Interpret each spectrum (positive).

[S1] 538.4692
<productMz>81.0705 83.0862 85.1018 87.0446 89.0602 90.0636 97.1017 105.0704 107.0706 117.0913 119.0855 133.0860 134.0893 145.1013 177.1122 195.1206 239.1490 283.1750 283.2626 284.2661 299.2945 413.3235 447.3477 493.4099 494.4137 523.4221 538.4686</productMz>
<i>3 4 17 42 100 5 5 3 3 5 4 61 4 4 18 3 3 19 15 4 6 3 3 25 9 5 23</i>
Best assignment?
Fragments with one fitting formula: 89.0602 C4H9O2+, 87.0446 C4H7O2+, 85.1018 C6H13+. Commonly read as 89.0602 (polyethylene glycol unit), though other structures fit. No confident formula. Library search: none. tR 353 s.

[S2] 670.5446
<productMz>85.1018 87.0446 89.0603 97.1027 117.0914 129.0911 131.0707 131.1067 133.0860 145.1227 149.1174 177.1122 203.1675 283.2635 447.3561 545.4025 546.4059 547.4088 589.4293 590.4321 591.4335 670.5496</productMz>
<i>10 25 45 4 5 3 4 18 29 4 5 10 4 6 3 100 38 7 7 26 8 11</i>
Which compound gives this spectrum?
Ion formula C35H76NO10+; adduct and structure open. Some main peaks are unassigned, so the spectrum may be mixed. tR 352 s.

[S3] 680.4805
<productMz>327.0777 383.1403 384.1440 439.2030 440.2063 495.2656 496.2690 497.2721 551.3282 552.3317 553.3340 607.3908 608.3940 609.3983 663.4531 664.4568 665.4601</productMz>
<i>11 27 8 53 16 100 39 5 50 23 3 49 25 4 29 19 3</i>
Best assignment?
Likely Tris(2,4-di-tert-butylphenyl)phosphate, CC(C)(C)c1ccc(OP(=O)(Oc2ccc(C(C)(C)C)cc2C(C)(C)C)Oc2ccc(C(C)(C)C)cc2C(C)(C)C)c(C(C)(C)C)c1 (C42H63O4P, [M+NH4]+). (p = 0.86). tR 353 s.
Chance of each structure for C42H63O4P [M+NH4]+: Tris(2,4-di-tert-butylphenyl)phosphate, CC(C)(C)c1ccc(OP(=O)(Oc2ccc(C(C)(C)C)cc2C(C)(C)C)Oc2ccc(C(C)(C)C)cc2C(C)(C)C)c(C(C)(C)C)c1 86%; other 14%
Peak formulas, by exact mass: 663.4531 C42H64O4P+ loss of NH3; 607.3908 C38H56O4P+ loss of C4H11N; 551.3282 C34H48O4P+; 495.2656 C30H40O4P+; 439.2030 C26H32O4P+; 383.1403 C22H24O4P+; 327.0777 C18H16O4P+

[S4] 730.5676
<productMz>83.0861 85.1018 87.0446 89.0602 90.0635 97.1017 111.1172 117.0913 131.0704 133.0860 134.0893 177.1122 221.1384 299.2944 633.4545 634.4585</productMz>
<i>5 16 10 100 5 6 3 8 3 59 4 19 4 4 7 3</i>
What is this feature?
[M+NH4]+ of C37H76O12; a weak lead is CCCCCCCCCCCCCCCOCCOCCOCCOCCOCCOCCOCCOCCOCCOCCOCCO or something close to it. (p = 0.52). tR 350 s.
Chance of each structure for C37H76O12 [M+NH4]+: CCCCCCCCCCCCCCCOCCOCCOCCOCCOCCOCCOCCOCCOCCOCCOCCO 41%; other 59%
Peak formulas, by exact mass: 299.2944 C19H39O2+; 221.1384 C10H21O5+; 177.1122 C8H17O4+; 133.0860 C6H13O3+; 117.0913 C6H13O2+; 97.1017 C7H13+; 89.0602 C4H9O2+; 87.0446 C4H7O2+; 85.1018 C6H13+; 83.0861 C6H11+

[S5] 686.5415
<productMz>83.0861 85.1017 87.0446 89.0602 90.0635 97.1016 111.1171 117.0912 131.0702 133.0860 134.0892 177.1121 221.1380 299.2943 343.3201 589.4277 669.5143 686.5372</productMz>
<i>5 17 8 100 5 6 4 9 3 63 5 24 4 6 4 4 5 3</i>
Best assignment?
[M+NH4]+ of C35H72O11; a weak lead is CCCCCCCCCCCCCCCOCCOCCOCCOCCOCCOCCOCCOCCOCCOCCO or something close to it. Class: Organooxygen compounds. (p = 0.62). tR 351 s.
Chance of each structure for C35H72O11 [M+NH4]+: CCCCCCCCCCCCCCCOCCOCCOCCOCCOCCOCCOCCOCCOCCOCCO 62%; other 38%
Peak formulas, by exact mass: 686.5372 C35H76NO11+ precursor; 669.5143 C35H73O11+ loss of NH3; 299.2943 C19H39O2+; 177.1121 C8H17O4+; 133.0860 C6H13O3+; 117.0912 C6H13O2+; 97.1016 C7H13+; 89.0602 C4H9O2+; 87.0446 C4H7O2+; 85.1017 C6H13+; 83.0861 C6H11+

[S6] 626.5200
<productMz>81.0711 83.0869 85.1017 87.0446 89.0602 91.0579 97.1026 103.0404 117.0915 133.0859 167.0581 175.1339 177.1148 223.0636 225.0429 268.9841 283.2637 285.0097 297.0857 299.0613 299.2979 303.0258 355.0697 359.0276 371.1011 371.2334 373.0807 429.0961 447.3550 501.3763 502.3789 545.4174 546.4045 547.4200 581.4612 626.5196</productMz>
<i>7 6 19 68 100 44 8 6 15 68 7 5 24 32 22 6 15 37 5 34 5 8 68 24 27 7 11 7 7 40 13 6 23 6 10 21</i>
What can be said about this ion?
Ion formula C33H72NO9+; adduct and structure open. A better scan would help confirm this. tR 354 s.

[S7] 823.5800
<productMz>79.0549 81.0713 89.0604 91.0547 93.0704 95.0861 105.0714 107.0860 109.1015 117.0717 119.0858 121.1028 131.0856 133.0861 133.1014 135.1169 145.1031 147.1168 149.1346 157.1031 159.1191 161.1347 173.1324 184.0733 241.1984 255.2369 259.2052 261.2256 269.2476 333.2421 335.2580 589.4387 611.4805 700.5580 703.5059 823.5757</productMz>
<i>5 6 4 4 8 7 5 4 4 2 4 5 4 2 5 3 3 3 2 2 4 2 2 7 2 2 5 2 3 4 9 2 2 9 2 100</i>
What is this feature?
Fragments with one fitting formula: 173.1324 C13H17+, 147.1168 C11H15+, 135.1169 C10H15+, 133.1014 C10H13+, 131.0856 C10H11+, 119.0858 C9H11+, 109.1015 C8H13+, 107.0860 C8H11+, 95.0861 C7H11+, 93.0704 C7H9+, 91.0547 C7H7+, 89.0604 C4H9O2+, 79.0549 C6H7+. Commonly read as 91.0547 (benzyl or tropylium), 89.0604 (polyethylene glycol unit), though other structures fit. No confident formula. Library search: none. tR 351 s.

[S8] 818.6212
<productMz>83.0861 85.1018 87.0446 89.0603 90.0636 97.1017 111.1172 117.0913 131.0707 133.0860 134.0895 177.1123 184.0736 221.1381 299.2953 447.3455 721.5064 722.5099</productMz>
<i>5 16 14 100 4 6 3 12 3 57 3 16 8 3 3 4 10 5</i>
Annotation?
C41H88NO14+; most likely C41H84O14 as [M+NH4]+. No structure assigned. (p = 0.82). tR 351 s.
Chance of each structure for C41H84O14 [M+NH4]+: CCCCCCCCCCCCCCCOCCOCCOCCOCCOCCOCCOCCOCCOCCOCCOCCOCCOCCO 50%; other 50%
Peak formulas, by exact mass: 177.1123 C8H17O4+; 133.0860 C6H13O3+; 117.0913 C6H13O2+; 97.1017 C7H13+; 89.0603 C4H9O2+; 87.0446 C4H7O2+; 85.1018 C6H13+; 83.0861 C6H11+

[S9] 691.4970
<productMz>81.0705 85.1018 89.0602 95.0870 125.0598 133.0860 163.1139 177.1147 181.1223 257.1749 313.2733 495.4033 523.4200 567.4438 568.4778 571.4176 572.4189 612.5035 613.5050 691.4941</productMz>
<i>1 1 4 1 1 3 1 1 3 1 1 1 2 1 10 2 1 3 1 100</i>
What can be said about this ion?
Ion formula C35H72NaO11+; adduct and structure open. Class: Organooxygen compounds. Another ion of the same compound would help confirm this. (p = 0.94). tR 351 s.
Peak formulas, by exact mass: 691.4941 C35H72NaO11+ precursor; 571.4176 C30H60NaO8+; 523.4200 C28H59O8+; 495.4033 C28H56NaO5+; 313.2733 C19H37O3+; 257.1749 C14H25O4+; 181.1223 C11H17O2+; 133.0860 C6H13O3+; 125.0598 C7H9O2+; 89.0602 C4H9O2+; 85.1018 C6H13+; 81.0705 C6H9+

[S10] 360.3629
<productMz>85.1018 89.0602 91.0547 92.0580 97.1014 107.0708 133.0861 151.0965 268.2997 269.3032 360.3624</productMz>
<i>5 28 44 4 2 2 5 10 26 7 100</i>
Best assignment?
Ion formula C25H46N+; adduct and structure open. A better scan would help confirm this. (p = 0.94). tR 354 s.
Peak formulas, by exact mass: 360.3624 C25H46N+ precursor; 268.2997 C18H38N+ loss of C7H8; 91.0547 C7H7+; 85.1018 C6H13+

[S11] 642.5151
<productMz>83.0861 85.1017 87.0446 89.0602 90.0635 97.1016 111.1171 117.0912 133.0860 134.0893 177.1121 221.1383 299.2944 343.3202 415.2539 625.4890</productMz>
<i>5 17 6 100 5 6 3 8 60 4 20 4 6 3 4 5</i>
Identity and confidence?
[M+NH4]+ of C33H68O10; a weak lead is CCCCCCCCCCCCCCCOCCOCCOCCOCCOCCOCCOCCOCCOCCO or something close to it. (p = 0.52). tR 352 s.
Chance of each structure for C33H68O10 [M+NH4]+: CCCCCCCCCCCCCCCOCCOCCOCCOCCOCCOCCOCCOCCOCCO 52%; other 48%
Peak formulas, by exact mass: 625.4890 C33H69O10+ loss of NH3; 415.2539 C18H39O10+; 299.2944 C19H39O2+; 221.1383 C10H21O5+; 177.1121 C8H17O4+; 133.0860 C6H13O3+; 117.0912 C6H13O2+; 97.1016 C7H13+; 89.0602 C4H9O2+; 87.0446 C4H7O2+; 85.1017 C6H13+; 83.0861 C6H11+

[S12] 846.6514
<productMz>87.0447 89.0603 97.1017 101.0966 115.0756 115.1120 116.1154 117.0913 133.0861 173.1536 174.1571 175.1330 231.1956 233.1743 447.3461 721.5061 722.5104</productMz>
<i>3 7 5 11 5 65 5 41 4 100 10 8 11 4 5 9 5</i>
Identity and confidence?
C43H92NO14+; most likely C43H88O14 as [M+NH4]+. No structure assigned. Class: Organooxygen compounds. (p = 0.83). tR 350 s.
Chance of each structure for C43H88O14 [M+NH4]+: CCCCOCC(C)OCC(C)OCC(C)OCC(C)OCC(C)OCC(C)OCC(C)OCC(C)OCC(C)OCC(C)OCC(C)OCC(C)OCC(C)O (in silico) 17%; CCCCOC(C)COC(C)COC(C)COC(C)COC(C)COC(C)COC(C)COC(C)COC(C)COC(C)COC(C)COC(C)COC(C)CO 9%; other 74%
Peak formulas, by exact mass: 447.3461 C28H47O4+; 231.1956 C13H27O3+; 175.1330 C9H19O3+; 173.1536 C10H21O2+; 117.0913 C6H13O2+; 115.1120 C7H15O+; 115.0756 C6H11O2+; 101.0966 C6H13O+; 97.1017 C7H13+; 89.0603 C4H9O2+

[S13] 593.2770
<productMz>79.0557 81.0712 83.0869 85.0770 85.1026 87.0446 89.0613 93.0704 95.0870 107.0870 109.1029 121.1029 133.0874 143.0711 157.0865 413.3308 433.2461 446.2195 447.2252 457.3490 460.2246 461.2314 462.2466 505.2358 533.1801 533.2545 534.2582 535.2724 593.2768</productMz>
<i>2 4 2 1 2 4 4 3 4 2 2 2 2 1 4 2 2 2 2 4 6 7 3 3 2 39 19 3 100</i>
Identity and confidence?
Fragments with one fitting formula: 157.0865 C8H13O3+, 93.0704 C7H9+, 87.0446 C4H7O2+. No confident formula. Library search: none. tR 350 s.

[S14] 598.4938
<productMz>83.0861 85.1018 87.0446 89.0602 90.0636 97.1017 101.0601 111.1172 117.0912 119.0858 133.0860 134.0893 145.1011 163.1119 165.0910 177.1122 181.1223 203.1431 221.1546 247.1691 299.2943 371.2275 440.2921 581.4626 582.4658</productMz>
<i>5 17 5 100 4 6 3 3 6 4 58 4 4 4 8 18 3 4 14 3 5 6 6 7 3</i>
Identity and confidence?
Fragments with one fitting formula: 117.0912 C6H13O2+, 97.1017 C7H13+, 89.0602 C4H9O2+, 85.1018 C6H13+. Commonly read as 89.0602 (polyethylene glycol unit), though other structures fit. No confident formula. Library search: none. tR 353 s.

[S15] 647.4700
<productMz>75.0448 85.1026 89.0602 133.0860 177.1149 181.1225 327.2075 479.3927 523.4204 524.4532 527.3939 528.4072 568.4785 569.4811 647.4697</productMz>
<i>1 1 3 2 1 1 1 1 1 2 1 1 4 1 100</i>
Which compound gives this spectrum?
C33H68NaO10+; most likely C33H68O10 as [M+Na]+. No structure assigned. Another ion of the same compound would help confirm this. (p = 0.92). tR 352 s.
Peak formulas, by exact mass: 647.4697 C33H68NaO10+ precursor; 523.4204 C28H59O8+; 479.3927 C26H55O7+; 181.1225 C11H17O2+; 133.0860 C6H13O3+; 89.0602 C4H9O2+; 75.0448 C3H7O2+

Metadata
Species: Zea mays
MS platform: Q-Exactive
Method: Q-Exactive LC-MS/MS
Health: infected
Study: 3D-Maize I
Tags: Maize, Metabolomics, LC-MS/MS
Repository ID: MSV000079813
